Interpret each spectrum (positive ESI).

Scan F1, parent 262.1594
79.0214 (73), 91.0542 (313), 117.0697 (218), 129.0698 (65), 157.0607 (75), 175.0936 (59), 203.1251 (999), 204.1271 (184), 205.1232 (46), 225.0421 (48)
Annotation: Low-mass fragments fit 129.0698 C10H9+, 117.0697 C9H9+, 91.0542 C7H7+. No formula scored well. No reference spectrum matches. RT = 7.0 min

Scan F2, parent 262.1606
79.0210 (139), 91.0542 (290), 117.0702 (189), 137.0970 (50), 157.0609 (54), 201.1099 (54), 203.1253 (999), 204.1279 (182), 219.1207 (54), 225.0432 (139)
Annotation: Low-mass fragments fit 117.0702 C9H9+, 91.0542 C7H7+. No formula scored well. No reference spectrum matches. RT = 7.0 min

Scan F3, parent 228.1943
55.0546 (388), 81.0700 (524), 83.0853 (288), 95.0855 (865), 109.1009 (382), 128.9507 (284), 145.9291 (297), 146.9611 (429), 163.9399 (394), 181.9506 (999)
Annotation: Ion C13H26NO2+, likely [M+NH4]+ of C13H22O2; structure open. Much of the strong signal is not assigned to this ion. RT = 7.3 min

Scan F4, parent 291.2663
57.0698 (154, C4H9+), 62.9818 (176), 85.1007 (41, C6H13+), 123.0792 (45), 137.0964 (465, C9H13O+ (loss of C11H22)), 151.1118 (99, C10H15O+ (loss of C10H20)), 164.1194 (76, C11H16O+•), 210.9974 (316), 235.2057 (83, C16H27O+ (loss of C4H8)), 291.2683 (999, C20H35O+ (precursor))
Annotation: Best ion formula, uncertain: C20H35O+. A better scan would help confirm this. Estimated probability 0.77. RT = 7.5 min

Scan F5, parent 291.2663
57.0701 (215, C4H9+), 62.9821 (119), 123.0800 (72, C8H11O+ (loss of C12H24)), 136.0885 (47), 137.0959 (566, C9H13O+ (loss of C11H22)), 138.0994 (58), 151.1107 (33), 210.9977 (163), 235.2051 (33, C16H27O+ (loss of C4H8)), 291.2682 (999, C20H35O+ (precursor))
Annotation: Best ion formula, uncertain: C20H35O+. A better scan would help confirm this. Estimated probability 0.77. RT = 7.6 min

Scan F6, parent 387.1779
69.0334 (99, C4H5O+), 85.0283 (49, C4H5O2+), 93.0699 (77, C7H9+), 105.0699 (999, C8H9+), 106.0734 (78), 111.0435 (54, C6H7O2+), 121.0645 (359, C8H9O+), 129.0544 (50, C6H9O3+), 203.1251 (117), 329.0677 (75)
Annotation: Ion C22H27O6+, likely [M+H]+ of C22H26O6; structure open. Estimated probability 0.73. RT = 7.8 min.
Possible structures for C22H26O6 [M+H]+ (probability): Cc1ccc(C2OC3COC(c4ccc(C)cc4)OC3C(C(O)CO)O2)cc1 0.34; Cc1ccccc1C1(C)OC2COC(c3ccccc3)OC2C(C(O)CO)O1 0.11; Cc1ccc(C2OCC(C(O)C(O)C3COC(c4ccc(C)cc4)O3)O2)cc1 0.06; CC1(c2ccccc2)OC2COC(C)(c3ccccc3)OC2C(C(O)CO)O1 0.05; Cc1ccc(C2OCC(C3OC(c4ccc(C)cc4)OC3C(O)CO)O2)cc1 0.04; something else 0.40

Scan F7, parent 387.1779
69.0334 (112, C4H5O+), 85.0285 (48, C4H5O2+), 93.0694 (61, C7H9+), 105.0699 (999, C8H9+), 111.0437 (46, C6H7O2+), 121.0643 (376, C8H9O+), 149.0229 (52, C8H5O3+), 203.1249 (117), 329.0678 (45)
Annotation: Ion C22H27O6+, likely [M+H]+ of C22H26O6; structure open. Estimated probability 0.73. RT = 7.8 min.
Possible structures for C22H26O6 [M+H]+ (probability): Cc1ccc(C2OC3COC(c4ccc(C)cc4)OC3C(C(O)CO)O2)cc1 0.34; Cc1ccccc1C1(C)OC2COC(c3ccccc3)OC2C(C(O)CO)O1 0.11; Cc1ccc(C2OCC(C(O)C(O)C3COC(c4ccc(C)cc4)O3)O2)cc1 0.06; CC1(c2ccccc2)OC2COC(C)(c3ccccc3)OC2C(C(O)CO)O1 0.05; Cc1ccc(C2OCC(C3OC(c4ccc(C)cc4)OC3C(O)CO)O2)cc1 0.04; something else 0.40

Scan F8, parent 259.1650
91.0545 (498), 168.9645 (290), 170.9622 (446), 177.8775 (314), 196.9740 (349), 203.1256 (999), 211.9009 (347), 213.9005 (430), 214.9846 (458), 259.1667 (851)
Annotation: Best ion formula, uncertain: C15H24NaO2+. Another ion of the same compound would help confirm this. Much of the strong signal is not assigned to this ion. RT = 7.9 min

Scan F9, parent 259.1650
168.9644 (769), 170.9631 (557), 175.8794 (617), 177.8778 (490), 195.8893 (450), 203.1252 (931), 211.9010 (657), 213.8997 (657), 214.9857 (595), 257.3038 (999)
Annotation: Best ion formula, uncertain: C15H24NaO2+. Another ion of the same compound would help confirm this. Much of the strong signal is not assigned to this ion. RT = 8.0 min

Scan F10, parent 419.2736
62.9818 (69), 199.0939 (368, C8H16NaO4+), 210.9971 (138), 249.1461 (227, C13H22NaO3+ (loss of C10H18O2)), 267.1559 (122, C13H24NaO4+ (loss of C10H16O)), 272.9720 (70), 319.1876 (999, C17H28NaO4+ (loss of C6H12O)), 387.2507 (393, C22H36NaO4+ (loss of CH4O)), 401.2672 (88, C23H38NaO4+ (loss of H2O)), 419.2747 (93, C23H40NaO5+ (precursor))
Annotation: Ion C23H40NaO5+, likely [M+Na]+ of C23H40O5; structure open. Estimated probability 0.75. RT = 8.5 min

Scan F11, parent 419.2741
83.0103 (763, C2H4NaO2+), 199.0943 (999, C8H16NaO4+), 204.9822 (183), 210.9973 (840), 241.0030 (243), 249.1461 (465, C13H22NaO3+ (loss of C10H18O2)), 272.9715 (186), 319.1883 (951, C17H28NaO4+ (loss of C6H12O)), 401.2632 (266), 419.2757 (466, C23H40NaO5+ (precursor))
Annotation: Ion C23H40NaO5+, likely [M+Na]+ of C23H40O5; structure open. Estimated probability 0.73. RT = 8.5 min

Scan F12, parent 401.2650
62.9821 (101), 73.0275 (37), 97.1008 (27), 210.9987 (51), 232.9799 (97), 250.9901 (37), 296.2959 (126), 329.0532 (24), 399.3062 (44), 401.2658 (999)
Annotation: Low-mass fragments fit 97.1008 C7H13+, 73.0275 C3H5O2+. No formula scored well. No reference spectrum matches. RT = 8.7 min

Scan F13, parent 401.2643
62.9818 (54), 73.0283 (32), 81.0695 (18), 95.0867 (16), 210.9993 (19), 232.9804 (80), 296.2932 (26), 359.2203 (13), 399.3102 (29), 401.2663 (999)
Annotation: Neutral losses: C3H6 to 359.2203. Low-mass fragments fit 81.0695 C6H9+, 73.0283 C3H5O2+. No formula scored well. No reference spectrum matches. RT = 8.7 min

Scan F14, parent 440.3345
81.0693 (999, C6H9+), 95.0856 (774, C7H11+), 119.0864 (812, C9H11+), 121.1009 (959, C9H13+), 123.1169 (837, C9H15+), 135.1166 (731, C10H15+), 147.1167 (690, C11H15+), 232.9792 (970), 271.2428 (832), 401.2660 (887)
Annotation: Best ion formula, uncertain: C25H46NO5+. Estimated probability 0.79. RT = 9.0 min

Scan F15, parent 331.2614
81.0697 (965, C6H9+), 93.0702 (723, C7H9+), 95.0854 (652, C7H11+), 107.0854 (856, C8H11+), 109.1014 (790, C8H13+), 121.1009 (538, C9H13+), 135.1165 (707, C10H15+ (loss of C12H20O2)), 149.0230 (999), 241.0018 (771), 271.2422 (542, C20H31+ (loss of C2H4O2))
Annotation: Composition C22H35O2+; not identified further. Estimated probability 0.99. RT = 9.1 min

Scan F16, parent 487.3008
81.0704 (69, C6H9+), 95.0850 (41, C7H11+), 135.1165 (78, C10H15+), 427.2820 (999, C25H40NaO4+ (loss of C2H4O2)), 428.2853 (298), 429.2860 (44), 469.2943 (43, C27H42NaO5+ (loss of H2O))
Annotation: Ion C27H44NaO6+, likely [M+Na]+ of C27H44O6; structure open. A better scan would help confirm this. Estimated probability 0.78. RT = 9.4 min

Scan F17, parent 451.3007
45.0338 (81, C2H5O+), 57.0702 (96, C4H9+), 89.0597 (245), 133.0864 (145), 155.0698 (108, C8H11O3+), 163.1322 (133, C8H19O3+), 359.2917 (102, C22H40NaO2+ (loss of C2H4O4)), 361.3083 (238), 405.2989 (78, C23H42NaO4+ (loss of CH2O2)), 451.3029 (999, C24H44NaO6+ (precursor))
Annotation: Ion C24H44NaO6+, likely [M+Na]+ of C24H44O6; structure open. A better scan would help confirm this. Estimated probability 0.86. RT = 10.0 min

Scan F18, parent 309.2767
57.0702 (999, C4H9+), 71.0858 (152, C5H11+), 85.1012 (125, C6H13+), 95.0859 (100, C7H11+), 107.0855 (91, C8H11+), 109.1012 (92, C8H13+), 121.1011 (192, C9H13+ (loss of C11H24O2)), 140.1069 (101), 154.1231 (103), 309.2796 (176, C20H37O2+ (precursor))
Annotation: Ion C20H37O2+, likely [M+H]+ of C20H36O2; structure open. Estimated probability 0.79. RT = 10.1 min

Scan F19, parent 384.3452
57.0702 (540, C4H9+), 69.0698 (552, C5H9+), 81.0698 (408, C6H9+), 83.0856 (638, C6H11+), 95.0856 (430, C7H11+), 97.1016 (664, C7H13+), 303.3050 (377, C22H39+ (loss of CH7NO3)), 323.2941 (360, C21H39O2+ (loss of C2H7NO)), 338.3423 (819, C22H44NO+ (loss of CH2O2)), 345.2771 (999)
Annotation: Ion C23H46NO3+, likely [M+H]+ of C23H45NO3; structure open. Estimated probability 0.92. RT = 10.2 min.
Possible structures for C23H45NO3 [M+H]+ (probability): 23-amino-23-oxotricosanoic acid, NC(=O)CCCCCCCCCCCCCCCCCCCCCC(=O)O 0.14; something else 0.86

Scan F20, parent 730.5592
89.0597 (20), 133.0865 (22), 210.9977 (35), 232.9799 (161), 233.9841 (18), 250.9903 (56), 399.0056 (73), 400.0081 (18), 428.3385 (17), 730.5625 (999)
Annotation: Low-mass fragments fit 133.0865 C6H13O3+, 89.0597 C4H9O2+. No formula scored well. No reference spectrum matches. RT = 10.3 min

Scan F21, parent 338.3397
55.0545 (394, C4H7+), 57.0701 (999, C4H9+), 69.0700 (775, C5H9+), 71.0856 (458, C5H11+), 81.0701 (322, C6H9+), 83.0857 (679, C6H11+), 85.1010 (285, C6H13+), 95.0857 (344, C7H11+), 97.1013 (496, C7H13+), 100.0762 (243, C5H10NO+)
Annotation: Ion C22H44NO+, likely [M+H]+ of C22H43NO; structure open. Likely class: Fatty Acyls. Estimated probability 0.88. RT = 10.6 min

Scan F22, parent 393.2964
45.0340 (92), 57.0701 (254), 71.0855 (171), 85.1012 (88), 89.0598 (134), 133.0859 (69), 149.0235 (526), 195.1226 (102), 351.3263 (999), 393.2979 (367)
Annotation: Best ion formula, uncertain: C22H42NaO4+. RT = 10.7 min

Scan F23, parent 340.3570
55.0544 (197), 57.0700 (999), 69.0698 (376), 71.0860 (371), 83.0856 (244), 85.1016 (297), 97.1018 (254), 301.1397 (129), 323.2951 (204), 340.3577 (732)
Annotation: Low-mass fragments fit 97.1018 C7H13+, 85.1016 C6H13+, 83.0856 C6H11+, 71.0860 C5H11+, 69.0698 C5H9+, 57.0700 C4H9+, 55.0544 C4H7+. Formula candidates: C22H46NO+ (77% of fragment height). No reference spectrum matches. RT = 11.0 min

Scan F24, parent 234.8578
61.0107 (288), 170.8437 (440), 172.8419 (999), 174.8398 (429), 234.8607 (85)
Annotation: Reads as inorganic or metal-containing ion. Estimated probability 0.80. RT = 11.1 min

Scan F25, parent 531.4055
57.0701 (386, C4H9+), 69.0698 (47, C5H9+), 71.0855 (291, C5H11+), 73.0285 (272, C3H5O2+), 77.0052 (45, C2H5OS+), 85.1014 (168, C6H13+), 97.1014 (64, C7H13+), 105.0006 (999, C3H5O2S+), 123.0109 (145, C3H7O3S+), 345.2099 (64, C18H33O4S+ (loss of C12H26O))
Annotation: Likely CCCCCCCCCCCCOC(=O)CCSCCC(=O)OCCCCCCC(O)CCCCC or a close isomer (C30H58O5S, [M+H]+). Likely class: Carboxylic acids and derivatives. Estimated probability 0.86. RT = 11.3 min.
Possible structures for C30H58O5S [M+H]+ (probability): Didodecyl 3,3'-sulphinylbispropionate, CCCCCCCCCCCCOC(=O)CC[S+]([O-])CCC(=O)OCCCCCCCCCCCC 0.30; CCCCCCCCCCCCOC(=O)CCSCCC(=O)OCCCCCCC(O)CCCCC 0.05; CCCCCCCCCCCCOC(=O)CCSCC(O)C(=O)OCCCCCCCCCCCC 0.04; CC(C)CCCCCCCCCOC(=O)CC[S+]([O-])CCC(=O)OCCCCCCCCCC(C)C (in silico) 0.03; CCCCCCCCCCCCOC(=O)CCSCCC(=O)OCCCCCCCCCCCCO (in silico) 0.03; something else 0.55

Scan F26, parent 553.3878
89.0599 (68), 133.0861 (55), 263.1975 (73, C15H28NaO2+), 313.1807 (999, C15H30NaO3S+), 314.1842 (164), 315.1774 (43), 553.3890 (194, C30H58NaO5S+ (precursor))
Annotation: Ion C30H58NaO5S+, likely [M+Na]+ of C30H58O5S; structure open. Estimated probability 0.70. RT = 11.3 min.
Possible structures for C30H58O5S [M+Na]+ (probability): Didodecyl 3,3'-sulphinylbispropionate, CCCCCCCCCCCCOC(=O)CC[S+]([O-])CCC(=O)OCCCCCCCCCCCC 0.37; something else 0.63

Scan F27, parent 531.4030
57.0702 (430, C4H9+), 71.0855 (273, C5H11+), 73.0285 (361, C3H5O2+), 85.1017 (207, C6H13+), 89.0590 (62), 105.0007 (999, C3H5O2S+), 106.9973 (51, C2H3O5+), 123.0107 (162, C3H7O3S+), 177.0207 (54, C6H9O4S+), 345.2078 (66, C18H33O4S+ (loss of C12H26O))
Annotation: Likely CCCCCCCCCCCCOC(=O)CCSCCC(=O)OCCCCCCC(O)CCCCC or a close isomer (C30H58O5S, [M+H]+). Likely class: Carboxylic acids and derivatives. Estimated probability 0.83. RT = 11.4 min.
Possible structures for C30H58O5S [M+H]+ (probability): Didodecyl 3,3'-sulphinylbispropionate, CCCCCCCCCCCCOC(=O)CC[S+]([O-])CCC(=O)OCCCCCCCCCCCC 0.30; CCCCCCCCCCCCOC(=O)CCSCCC(=O)OCCCCCCC(O)CCCCC 0.05; CCCCCCCCCCCCOC(=O)CCSCC(O)C(=O)OCCCCCCCCCCCC 0.04; CC(C)CCCCCCCCCOC(=O)CC[S+]([O-])CCC(=O)OCCCCCCCCCC(C)C (in silico) 0.03; CCCCCCCCCCCCOC(=O)CCSCCC(=O)OCCCCCCCCCCCCO (in silico) 0.03; something else 0.55

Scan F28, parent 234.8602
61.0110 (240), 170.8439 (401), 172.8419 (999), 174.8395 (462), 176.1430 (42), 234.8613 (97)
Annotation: Reads as inorganic or metal-containing ion. Estimated probability 0.80. RT = 11.4 min

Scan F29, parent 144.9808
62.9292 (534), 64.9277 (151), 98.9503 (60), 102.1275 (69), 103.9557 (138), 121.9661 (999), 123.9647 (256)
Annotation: Reads as inorganic or metal-containing ion. Estimated probability 0.80. RT = 11.8 min

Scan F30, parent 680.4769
283.1748 (106), 495.2664 (338, C30H40O4P+ (loss of C12H27N)), 551.3293 (903, C34H48O4P+ (loss of C8H19N)), 552.3313 (287), 607.3911 (999, C38H56O4P+ (loss of C4H11N)), 608.3937 (353), 609.3991 (76), 663.4548 (461, C42H64O4P+ (loss of NH3)), 664.4575 (200), 677.4822 (66)
Annotation: [M+NH4]+ of C42H63O4P, probably Tris(2,4-di-tert-butylphenyl)phosphate, CC(C)(C)c1ccc(OP(=O)(Oc2ccc(C(C)(C)C)cc2C(C)(C)C)Oc2ccc(C(C)(C)C)cc2C(C)(C)C)c(C(C)(C)C)c1. Likely class: Organic phosphoric acids and derivatives. Estimated probability 0.79. RT = 11.9 min.
Possible structures for C42H63O4P [M+NH4]+ (probability): Tris(2,4-di-tert-butylphenyl)phosphate, CC(C)(C)c1ccc(OP(=O)(Oc2ccc(C(C)(C)C)cc2C(C)(C)C)Oc2ccc(C(C)(C)C)cc2C(C)(C)C)c(C(C)(C)C)c1 0.79; something else 0.21

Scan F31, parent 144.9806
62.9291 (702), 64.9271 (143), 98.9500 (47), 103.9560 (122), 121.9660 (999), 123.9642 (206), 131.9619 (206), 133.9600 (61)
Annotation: Reads as inorganic or metal-containing ion. Estimated probability 0.80. RT = 11.9 min

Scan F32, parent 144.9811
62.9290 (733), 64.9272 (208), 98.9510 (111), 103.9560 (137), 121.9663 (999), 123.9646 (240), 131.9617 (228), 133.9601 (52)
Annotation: Reads as inorganic or metal-containing ion. Estimated probability 0.80. RT = 12.0 min

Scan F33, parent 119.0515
57.0337 (606, C3H5O+ (loss of C2H6S)), 61.0111 (815, C2H5S+ (loss of C3H6O)), 62.0185 (207), 63.0059 (50), 75.0442 (999), 77.0418 (109, C3H9S+ (loss of C2H2O)), 104.0292 (144), 119.0527 (591, C5H11OS+ (precursor))
Annotation: Composition C5H11OS+; not identified further. Likely class: Organooxygen compounds. Estimated probability 0.98. RT = 12.1 min

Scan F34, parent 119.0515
57.0339 (626, C3H5O+ (loss of C2H6S)), 61.0108 (624, C2H5S+ (loss of C3H6O)), 62.0185 (137), 63.0268 (82, C2H7S+ (loss of C3H4O)), 71.0499 (41, C4H7O+ (loss of CH4S)), 75.0443 (999), 77.0420 (139, C3H9S+ (loss of C2H2O)), 104.0290 (50), 119.0525 (523, C5H11OS+ (precursor))
Annotation: Composition C5H11OS+; not identified further. Likely class: Organooxygen compounds. Estimated probability 0.98. RT = 12.2 min

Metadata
Sample origin: Taonia atomaria
Mass spectrometer: LCMS-qTOF
Preparation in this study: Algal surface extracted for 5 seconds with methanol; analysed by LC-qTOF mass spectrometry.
Material: algal surface extract
Extract: methanol, 5 s surface rinse
Dataset: Taonia atomaria COHESION project surface extract
